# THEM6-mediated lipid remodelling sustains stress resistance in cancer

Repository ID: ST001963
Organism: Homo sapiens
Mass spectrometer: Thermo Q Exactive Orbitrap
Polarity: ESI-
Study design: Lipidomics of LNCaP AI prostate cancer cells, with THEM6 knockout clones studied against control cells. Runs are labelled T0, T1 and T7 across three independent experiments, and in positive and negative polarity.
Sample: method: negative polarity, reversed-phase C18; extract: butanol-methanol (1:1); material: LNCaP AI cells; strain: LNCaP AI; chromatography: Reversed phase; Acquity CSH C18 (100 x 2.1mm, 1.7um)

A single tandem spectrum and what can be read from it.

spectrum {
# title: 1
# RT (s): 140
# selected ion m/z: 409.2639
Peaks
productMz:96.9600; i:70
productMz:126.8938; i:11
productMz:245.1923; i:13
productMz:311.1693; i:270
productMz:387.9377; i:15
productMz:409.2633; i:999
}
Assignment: Tentative composition C20H41O6S-. Estimated probability 0.55.
Ranked candidates for C18H38O4S [M+CH3COO]-: Sulfuric acid, monooctadecyl ester, CCCCCCCCCCCCCCCCCCOS(=O)(=O)O: 0.30 | other: 0.70
Peak assignments: m/z 96.9600 HO4S- | m/z 245.1923 C17H25O- | m/z 311.1693 C17H27O3S- loss of C3H14O3 | m/z 409.2633 C20H41O6S- precursor
